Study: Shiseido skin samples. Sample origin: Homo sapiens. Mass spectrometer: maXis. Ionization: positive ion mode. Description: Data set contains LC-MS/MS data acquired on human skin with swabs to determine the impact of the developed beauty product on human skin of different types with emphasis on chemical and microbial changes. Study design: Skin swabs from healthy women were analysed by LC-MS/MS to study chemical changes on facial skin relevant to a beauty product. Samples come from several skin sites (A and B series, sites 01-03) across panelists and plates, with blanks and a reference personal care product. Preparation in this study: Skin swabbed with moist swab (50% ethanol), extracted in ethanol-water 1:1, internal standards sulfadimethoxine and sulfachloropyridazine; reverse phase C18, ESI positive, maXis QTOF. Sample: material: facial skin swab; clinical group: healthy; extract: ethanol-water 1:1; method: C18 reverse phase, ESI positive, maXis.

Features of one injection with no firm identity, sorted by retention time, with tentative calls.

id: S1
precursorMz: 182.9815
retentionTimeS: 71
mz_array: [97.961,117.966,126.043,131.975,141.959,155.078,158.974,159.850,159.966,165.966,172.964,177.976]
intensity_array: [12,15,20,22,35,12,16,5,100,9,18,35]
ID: Reads as inorganic or metal-containing ion. This scan alone may not settle the call. Estimated probability 0.70.

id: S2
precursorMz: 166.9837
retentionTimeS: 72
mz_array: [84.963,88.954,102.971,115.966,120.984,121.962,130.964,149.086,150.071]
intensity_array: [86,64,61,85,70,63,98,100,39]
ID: Reads as inorganic or metal-containing ion. This scan alone may not settle the call. Estimated probability 0.72.

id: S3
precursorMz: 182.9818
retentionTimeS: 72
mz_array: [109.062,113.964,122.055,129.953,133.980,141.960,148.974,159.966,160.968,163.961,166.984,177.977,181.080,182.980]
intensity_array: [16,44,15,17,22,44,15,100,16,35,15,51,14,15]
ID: Reads as inorganic or metal-containing ion. This scan alone may not settle the call. Estimated probability 0.71.

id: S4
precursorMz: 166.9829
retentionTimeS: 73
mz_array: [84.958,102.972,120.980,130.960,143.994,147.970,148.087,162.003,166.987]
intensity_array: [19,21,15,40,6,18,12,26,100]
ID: Reads as inorganic or metal-containing ion. This scan alone may not settle the call. Estimated probability 0.66.

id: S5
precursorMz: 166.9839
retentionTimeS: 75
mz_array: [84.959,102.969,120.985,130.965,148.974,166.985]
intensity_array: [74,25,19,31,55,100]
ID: Reads as inorganic or metal-containing ion. This scan alone may not settle the call. Estimated probability 0.69.

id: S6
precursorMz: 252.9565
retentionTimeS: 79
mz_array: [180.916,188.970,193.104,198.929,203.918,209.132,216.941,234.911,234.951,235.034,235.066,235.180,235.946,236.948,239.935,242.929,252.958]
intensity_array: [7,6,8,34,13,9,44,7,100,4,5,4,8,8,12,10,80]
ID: Reads as inorganic or metal-containing ion. Estimated probability 0.80.

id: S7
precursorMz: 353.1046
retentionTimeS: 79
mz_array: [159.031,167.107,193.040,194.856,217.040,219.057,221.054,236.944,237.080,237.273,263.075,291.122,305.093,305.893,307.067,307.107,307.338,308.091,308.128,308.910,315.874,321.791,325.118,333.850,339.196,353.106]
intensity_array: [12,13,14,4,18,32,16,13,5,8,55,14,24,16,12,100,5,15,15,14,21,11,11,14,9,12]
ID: Candidate ion formulas, none certain: C19H18N2O3P+, score 0.15.

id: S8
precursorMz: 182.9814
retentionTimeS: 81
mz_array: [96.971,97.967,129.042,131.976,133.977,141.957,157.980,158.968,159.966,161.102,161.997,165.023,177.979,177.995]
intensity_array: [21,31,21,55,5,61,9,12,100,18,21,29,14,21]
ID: Reads as inorganic or metal-containing ion. This scan alone may not settle the call. Estimated probability 0.73.
